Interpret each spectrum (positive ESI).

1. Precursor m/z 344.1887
[344.1888, 68] precursor
[327.2009, 21]
[240.1955, 22] C14H26NO2+
[226.2164, 45] C14H28NO+
[209.1358, 25] C13H21S+
[177.1121, 15]
[163.1480, 39] C12H19+
[133.0858, 58]
[121.1010, 17] C9H13+
[107.0854, 17] C8H11+
[93.0699, 21] C7H9+
[89.0597, 100]
[81.0700, 21] C6H9+
[79.0543, 17] C6H7+
Call: C17H30NO4S+; most likely C17H29NO4S as [M+H]+. No structure assigned. This scan alone may not settle the call. Observed at 297 s.

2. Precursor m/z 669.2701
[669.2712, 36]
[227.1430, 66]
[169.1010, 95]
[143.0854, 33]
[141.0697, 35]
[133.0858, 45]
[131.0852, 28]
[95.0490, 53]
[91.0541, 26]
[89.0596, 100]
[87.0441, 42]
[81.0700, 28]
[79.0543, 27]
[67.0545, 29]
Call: Candidate ion formulas, none certain: C27H45N2O17+ 0.71. Assuming C27H45N2O17+: fragments: 227.1430 C16H19O+, 169.1010 C13H13+, 143.0854 C11H11+, 141.0697 C11H9+, 131.0852 C10H11+, 95.0490 C6H7O+, 91.0541 C7H7+, 89.0596 C4H9O2+, 87.0441 C4H7O2+, 81.0700 C6H9+, 79.0543 C6H7+, 67.0545 C5H7+. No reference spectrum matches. Observed at 297 s.

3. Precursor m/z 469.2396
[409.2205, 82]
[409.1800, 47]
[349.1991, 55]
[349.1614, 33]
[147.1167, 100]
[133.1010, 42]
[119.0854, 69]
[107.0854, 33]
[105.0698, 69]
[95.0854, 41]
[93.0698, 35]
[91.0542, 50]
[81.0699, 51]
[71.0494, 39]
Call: Small ions: 147.1167 C11H15+, 119.0854 C9H11+, 107.0854 C8H11+, 105.0698 C8H9+, 95.0854 C7H11+, 93.0698 C7H9+, 91.0542 C7H7+, 81.0699 C6H9+, 71.0494 C4H7O+. Possible markers: 91.0542 (benzyl or tropylium). Candidate ion formulas, none certain: C22H38NaO9+ 0.22. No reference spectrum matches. Observed at 298 s.

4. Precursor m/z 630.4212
[401.3408, 20] C27H45O2+
[383.3308, 89]
[365.3201, 51]
[225.1848, 93] C14H25O2+
[195.9583, 19]
[190.9531, 22]
[172.9425, 28]
[133.0858, 50]
[121.1012, 19] C9H13+
[109.1011, 20] C8H13+
[95.0855, 30] C7H11+
[89.0597, 100] C4H9O2+
[87.0440, 27] C4H7O2+
[81.0700, 28] C6H9+
Call: C33H60NO10+; most likely C33H56O10 as [M+NH4]+. No structure assigned. Observed at 298 s.

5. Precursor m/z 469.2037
[469.2021, 72] precursor
[409.2221, 21]
[409.1822, 58] C19H30NaO8+
[349.1989, 20] C18H30NaO5+
[349.1616, 30] C17H26NaO6+
[289.1402, 20] C15H22NaO4+
[147.1168, 100] C11H15+
[119.0854, 43] C9H11+
[105.0698, 52] C8H9+
[93.0699, 20] C7H9+
[91.0542, 33] C7H7+
[81.0700, 26] C6H9+
[71.0494, 25] C4H7O+
[67.0545, 17] C5H7+
Call: C21H34NaO10+; most likely C21H34O10 as [M+Na]+. No structure assigned. Observed at 299 s.

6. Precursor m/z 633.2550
[457.3264, 14]
[447.3465, 12]
[301.1177, 15] C16H17N2O4+
[299.1387, 54] C17H19N2O3+
[255.1123, 17] C15H15N2O2+
[177.1120, 16]
[133.0858, 58]
[115.0753, 36] C6H11O2+
[97.0647, 13] C6H9O+
[95.0854, 13] C7H11+
[89.0597, 100]
[87.0442, 38] C4H7O2+
[81.0701, 16] C6H9+
[73.0286, 30] C3H5O2+
Call: Tentative composition C33H37N4O9+. The call may need more than this one scan. Observed at 299 s.

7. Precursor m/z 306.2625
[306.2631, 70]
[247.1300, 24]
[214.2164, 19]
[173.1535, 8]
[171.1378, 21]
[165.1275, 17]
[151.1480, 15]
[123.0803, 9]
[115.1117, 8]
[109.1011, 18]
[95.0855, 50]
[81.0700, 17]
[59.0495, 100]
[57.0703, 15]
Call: Small ions: 173.1535 C10H21O2+, 115.1117 C7H15O+, 95.0855 C7H11+, 81.0700 C6H9+, 59.0495 C3H7O+, 57.0703 C4H9+. Candidate ion formulas, none certain: C16H36NO4+ 0.23. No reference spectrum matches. Observed at 299 s.

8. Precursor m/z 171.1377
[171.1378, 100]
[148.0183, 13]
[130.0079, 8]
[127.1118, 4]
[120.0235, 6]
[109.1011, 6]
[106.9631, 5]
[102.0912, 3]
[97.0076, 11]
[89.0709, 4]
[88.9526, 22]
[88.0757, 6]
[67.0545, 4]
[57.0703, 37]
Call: [M+H-H2O]+ of C10H20O3; a weak lead is 2-hydroxyethyl octanoate, CCCCCCCC(=O)OCCO or something close to it. Observed at 300 s.

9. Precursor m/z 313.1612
[313.1611, 100] precursor
[151.1117, 24] C10H15O+
[133.1010, 14]
[111.0803, 7] C7H11O+
[109.1012, 5] C8H13+
[107.0854, 8] C8H11+
[105.0698, 10] C8H9+
[95.0490, 5] C6H7O+
[93.0698, 10] C7H9+
[91.0541, 7] C7H7+
[85.0284, 33] C4H5O2+
[81.0700, 8] C6H9+
[79.0544, 5] C6H7+
[67.0545, 6] C5H7+
Call: Tentative composition C14H26NaO6+. Observed at 301 s.

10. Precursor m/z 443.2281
[203.1428, 50] C14H19O+
[185.1323, 22] C14H17+
[165.0909, 17] C10H13O2+
[161.1325, 20] C12H17+
[145.1011, 100] C11H13+
[143.0854, 21] C11H11+
[133.1011, 18]
[119.0854, 43] C9H11+
[117.0696, 23] C9H9+
[105.0698, 18] C8H9+
[95.0490, 54] C6H7O+
[91.0541, 15] C7H7+
[89.0597, 24] C4H9O2+
[81.0700, 16] C6H9+
Call: C22H35O9+; most likely C22H34O9 as [M+H]+. No structure assigned. Observed at 301 s.

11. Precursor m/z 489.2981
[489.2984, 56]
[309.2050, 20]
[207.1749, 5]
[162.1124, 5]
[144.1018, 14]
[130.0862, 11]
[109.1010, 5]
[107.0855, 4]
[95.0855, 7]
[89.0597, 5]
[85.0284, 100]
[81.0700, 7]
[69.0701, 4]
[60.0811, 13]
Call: Small ions: 162.1124 C7H16NO3+, 144.1018 C7H14NO2+, 130.0862 C6H12NO2+, 109.1010 C8H13+, 95.0855 C7H11+, 85.0284 C4H5O2+, 81.0700 C6H9+, 60.0811 C3H10N+. Possible markers: 85.0284 (the acylcarnitine marker). Candidate ion formulas, none certain: C24H45N2O6S+ 0.15. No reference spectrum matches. Observed at 301 s.

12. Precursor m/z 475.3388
[475.3395, 100] precursor
[429.1616, 13]
[407.1392, 7]
[237.1480, 8] C14H21O3+
[219.1380, 25] C14H19O2+
[201.1268, 7] C14H17O+
[173.1322, 12] C13H17+
[159.1168, 15] C12H15+
[133.0859, 12]
[119.0854, 9] C9H11+
[105.0697, 8] C8H9+
[95.0854, 8] C7H11+
[89.0597, 19]
[81.0700, 9] C6H9+
Call: C27H48NaO5+; most likely C27H48O5 as [M+Na]+. No structure assigned. Observed at 302 s.

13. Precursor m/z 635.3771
[459.3442, 65] C27H48NaO4+
[204.0870, 26]
[177.1127, 16] C8H17O4+
[165.0916, 18] C10H13O2+
[138.0554, 14]
[133.0856, 46]
[126.0548, 29]
[95.0859, 16] C7H11+
[93.0703, 15] C7H9+
[89.0596, 100] C4H9O2+
[87.0440, 29] C4H7O2+
[81.0699, 21] C6H9+
[73.0290, 18] C3H5O2+
[67.0549, 15] C5H7+
Call: C33H56NaO10+; most likely C33H56O10 as [M+Na]+. No structure assigned. Observed at 302 s.

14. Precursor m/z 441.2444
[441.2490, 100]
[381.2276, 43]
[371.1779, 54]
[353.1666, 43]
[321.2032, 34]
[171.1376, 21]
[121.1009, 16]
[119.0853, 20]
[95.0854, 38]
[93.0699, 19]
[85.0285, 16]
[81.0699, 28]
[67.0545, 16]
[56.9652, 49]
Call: Small ions: 171.1376 C10H19O2+, 121.1009 C9H13+, 119.0853 C9H11+, 95.0854 C7H11+, 93.0699 C7H9+, 85.0285 C4H5O2+, 81.0699 C6H9+, 67.0545 C5H7+. No formula scored well. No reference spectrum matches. Observed at 303 s.

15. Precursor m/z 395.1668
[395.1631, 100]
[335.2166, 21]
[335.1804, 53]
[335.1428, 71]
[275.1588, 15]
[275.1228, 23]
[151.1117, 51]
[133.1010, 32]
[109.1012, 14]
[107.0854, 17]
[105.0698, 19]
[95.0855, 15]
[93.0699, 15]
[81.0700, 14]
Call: Small ions: 151.1117 C10H15O+, 109.1012 C8H13+, 107.0854 C8H11+, 105.0698 C8H9+, 95.0855 C7H11+, 93.0699 C7H9+, 81.0700 C6H9+. No formula scored well. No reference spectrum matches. Observed at 303 s.

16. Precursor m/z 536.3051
[219.1741, 83] C15H23O+
[201.1635, 100] C15H21+
[175.1480, 47] C13H19+
[159.1168, 90] C12H15+
[147.1167, 57] C11H15+
[145.1012, 59] C11H13+
[133.1011, 49]
[131.0854, 54] C10H11+
[119.0854, 60] C9H11+
[107.0854, 54] C8H11+
[95.0855, 61] C7H11+
[93.0699, 61] C7H9+
[89.0597, 53] C4H9O2+
[81.0700, 59] C6H9+
Call: C25H46NO11+; most likely C25H42O11 as [M+NH4]+. No structure assigned. Observed at 303 s.

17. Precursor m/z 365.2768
[365.2773, 72] precursor
[308.2741, 3]
[307.2710, 42] C17H36N2NaO+
[305.1712, 2]
[263.2171, 2]
[262.2137, 35] C15H29NNaO+
[241.2350, 2]
[240.2319, 25] C15H30NO+
[172.1411, 4]
[171.1378, 100] C10H19O2+
[126.0524, 45] C4H9NNaO2+
[109.1011, 2]
[89.0596, 2]
[57.0703, 5] C4H9+
Call: [M+Na]+ of C19H38N2O3; probably Lauramidopropyl betaine, CCCCCCCCCCCC(=O)NCCC[N+](C)(C)CC(=O)[O-] or a near isomer. Observed at 304 s.
Candidates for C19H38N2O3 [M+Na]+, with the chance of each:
0.85 Lauramidopropyl betaine, CCCCCCCCCCCC(=O)NCCC[N+](C)(C)CC(=O)[O-]
0.15 not listed

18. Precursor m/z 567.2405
[567.2401, 100] precursor
[507.2202, 54] C24H36NaO10+
[447.1963, 27]
[387.1739, 31]
[245.1531, 29] C16H21O2+
[185.1324, 29] C14H17+
[145.1010, 32] C11H13+
[133.0859, 44]
[131.0853, 32] C10H11+
[105.0697, 31] C8H9+
[95.0856, 35] C7H11+
[93.0698, 30] C7H9+
[89.0597, 90] C4H9O2+
[81.0700, 32] C6H9+
Call: Tentative composition C26H40NaO12+. Observed at 306 s.

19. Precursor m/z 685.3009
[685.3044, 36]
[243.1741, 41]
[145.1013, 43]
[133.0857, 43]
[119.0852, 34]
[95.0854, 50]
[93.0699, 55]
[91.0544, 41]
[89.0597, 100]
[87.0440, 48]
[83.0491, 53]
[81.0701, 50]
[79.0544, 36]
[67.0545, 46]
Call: Small ions: 145.1013 C11H13+, 119.0852 C9H11+, 95.0854 C7H11+, 93.0699 C7H9+, 91.0544 C7H7+, 89.0597 C4H9O2+, 87.0440 C4H7O2+, 83.0491 C5H7O+, 81.0701 C6H9+, 79.0544 C6H7+, 67.0545 C5H7+. Possible markers: 91.0544 (benzyl or tropylium), 89.0597 (polyethylene glycol unit). Candidate ion formulas, none certain: C28H49N2O17+ 0.40; C40H45O10+ 0.35. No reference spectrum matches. Observed at 307 s.

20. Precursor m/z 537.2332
[440.2695, 9]
[439.2665, 100] C22H40NaO7+
[365.1490, 11]
[357.2612, 83] C18H38NaO5+
[219.1745, 12] C15H23O+
[201.1635, 14] C15H21+
[159.1169, 11] C12H15+
[145.1012, 10] C11H13+
[119.0856, 9] C9H11+
[111.0804, 43] C7H11O+
[93.0699, 11] C7H9+
[83.0492, 17] C5H7O+
[81.0700, 9] C6H9+
[67.0545, 11] C5H7+
Call: C22H42NaO11S+; most likely C22H42O11S as [M+Na]+. No structure assigned. This scan alone may not settle the call. Observed at 308 s.
Candidates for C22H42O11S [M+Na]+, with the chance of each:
0.06 CCCCCCCCCCOCCOCCOCCOCCOC(=O)CC(C(=O)O)S(=O)(=O)O (in silico)
0.04 CCCCCCCCCCOCCOCCOCCOCCOC(=O)C(CC(=O)O)S(=O)(=O)O (in silico)
0.03 O=C(CC(C(=O)O)S(=O)(=O)O)OCCCCCCCCCCCCOCCOCCOCCO
0.87 not listed

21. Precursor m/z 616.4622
[447.3466, 3]
[233.1745, 4] C12H25O4+
[175.1327, 13] C9H19O3+
[117.0909, 37] C6H13O2+
[115.0753, 5] C6H11O2+
[101.0960, 2]
[99.0804, 2]
[60.0528, 1]
[59.0495, 100] C3H7O+
[57.0339, 8] C3H5O+
Call: [M+NH4]+ of C30H62O11, probably PPG (10), CC(O)COC(C)COC(C)COC(C)COC(C)COC(C)COC(C)COC(C)COC(C)COC(C)CO. Observed at 309 s.
Candidates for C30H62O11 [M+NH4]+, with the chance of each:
0.81 PPG (10), CC(O)COC(C)COC(C)COC(C)COC(C)COC(C)COC(C)COC(C)COC(C)COC(C)CO
0.06 CC(O)COC(C)COC(C)COC(C)COC(C)COCC(C)OCC(C)OCC(C)OCC(C)OCC(C)O
0.13 not listed

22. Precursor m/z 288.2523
[288.2527, 100] precursor
[270.2423, 4] C16H32NO2+
[243.2510, 3]
[242.2477, 38] C15H32NO+
[120.0654, 7] C4H10NO3+
[116.0705, 2]
[102.0549, 4] C4H8NO2+
[88.0757, 45] C4H10NO+
[85.1012, 1]
[74.0602, 17] C3H8NO+
[71.0858, 4] C5H11+
[60.0448, 1]
[57.0703, 6] C4H9+
[56.0499, 4] C3H6N+
Call: C16H34NO3+; most likely C16H33NO3 as [M+H]+. No structure assigned. Observed at 309 s.
Candidates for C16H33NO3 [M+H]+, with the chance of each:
0.25 2-[dodecyl(2-hydroxyethyl)amino]acetic acid, CCCCCCCCCCCCN(CCO)CC(=O)O
0.75 not listed

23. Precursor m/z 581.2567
[501.3039, 10] C24H46NaO9+
[484.2959, 7]
[483.2926, 78] C24H44NaO8+
[455.2981, 6] C23H44NaO7+
[409.1748, 20]
[402.2908, 10]
[401.2873, 100] C20H42NaO6+
[233.0689, 4]
[133.0858, 7]
[95.0854, 3]
[89.0597, 13] C4H9O2+
[87.0441, 5] C4H7O2+
[81.0700, 4] C6H9+
[73.0286, 3]
Call: Tentative composition C24H46NaO12S+. This scan alone may not settle the call. Observed at 310 s.

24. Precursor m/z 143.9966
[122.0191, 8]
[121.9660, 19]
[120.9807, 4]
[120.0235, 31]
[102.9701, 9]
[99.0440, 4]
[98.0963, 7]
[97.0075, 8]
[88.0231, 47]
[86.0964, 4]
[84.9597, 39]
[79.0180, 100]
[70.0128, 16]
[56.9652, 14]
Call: Small ions: 79.0180 C5H3O+. No formula scored well. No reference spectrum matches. Observed at 310 s.

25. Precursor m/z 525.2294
[525.2283, 100] precursor
[465.2088, 68] C22H34NaO9+
[405.1873, 49] C20H30NaO7+
[345.1672, 38] C18H26NaO5+
[285.1449, 19] C16H22NaO3+
[263.1637, 22] C16H23O3+
[203.1431, 46] C14H19O+
[185.1323, 28] C14H17+
[161.1323, 20] C12H17+
[143.0854, 21] C11H11+
[133.1009, 20]
[119.0855, 20] C9H11+
[105.0699, 18] C8H9+
[89.0597, 21] C4H9O2+
Call: C24H38NaO11+; most likely C24H38O11 as [M+Na]+. No structure assigned. Observed at 311 s.

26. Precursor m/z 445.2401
[445.2404, 100] precursor
[423.1118, 4]
[417.1607, 2]
[405.1015, 2]
[400.1829, 2]
[399.1888, 5]
[398.1846, 7]
[387.2354, 8] C18H36NaO7+
[377.1677, 2]
[376.1710, 6]
[375.1685, 9]
[319.1359, 25] C12H24NaO8+
[275.1094, 5] C10H20NaO7+
[261.1308, 2] C10H22NaO6+
Call: [M+Na]+ of C20H38O9; a weak lead is CCCCCCCC(=O)OCCOCCOCCOCCOCCOCC(=O)O or something close to it. This scan alone may not settle the call. Observed at 311 s.
Candidates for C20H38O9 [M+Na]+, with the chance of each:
0.39 CCCCCCCC(=O)OCCOCCOCCOCCOCCOCC(=O)O
0.13 CCCCC(CC)C(=O)OCCOCCOCCOCCOCCOCC(=O)O
0.48 not listed

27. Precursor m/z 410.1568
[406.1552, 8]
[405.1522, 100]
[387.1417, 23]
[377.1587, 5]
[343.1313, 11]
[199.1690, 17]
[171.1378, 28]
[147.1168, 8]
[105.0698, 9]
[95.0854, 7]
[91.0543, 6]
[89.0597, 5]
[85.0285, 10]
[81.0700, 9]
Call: Small ions: 171.1378 C10H19O2+, 147.1168 C11H15+, 105.0698 C8H9+, 95.0854 C7H11+, 91.0543 C7H7+, 89.0597 C4H9O2+, 85.0285 C4H5O2+, 81.0700 C6H9+. No formula scored well. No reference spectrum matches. Observed at 312 s.

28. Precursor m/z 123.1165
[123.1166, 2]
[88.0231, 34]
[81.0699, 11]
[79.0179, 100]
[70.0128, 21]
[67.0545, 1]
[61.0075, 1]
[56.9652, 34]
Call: Tentative composition C9H15+. Much of the strong signal is not assigned to this ion. Observed at 312 s.

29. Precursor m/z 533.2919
[533.2927, 100] precursor
[475.2880, 13]
[217.1216, 12] C14H17O2+
[199.1691, 21] C12H23O2+
[173.0961, 21] C12H13O+
[171.1167, 13] C13H15+
[159.1172, 10] C12H15+
[145.1010, 18] C11H13+
[131.0855, 30] C10H11+
[121.1012, 10] C9H13+
[119.0857, 11] C9H11+
[93.0696, 10] C7H9+
[89.0598, 15] C4H9O2+
[81.0701, 12] C6H9+
Call: Tentative composition C24H46NaO11+. Observed at 315 s.
Candidates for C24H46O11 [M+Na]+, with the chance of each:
0.38 CCCCCCCC(=O)OCCOCCOCCOCCOCCOCCOCCOCC(=O)O
0.62 not listed

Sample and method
Organism: Homo sapiens
Acquired on: Q Exactive
Study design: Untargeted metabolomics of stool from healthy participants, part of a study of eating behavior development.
Method: C18 RP-UHPLC, Q Exactive, positive mode
Extract: ethanol-water (9:1)
Clinical group: healthy
Material: stool
Study: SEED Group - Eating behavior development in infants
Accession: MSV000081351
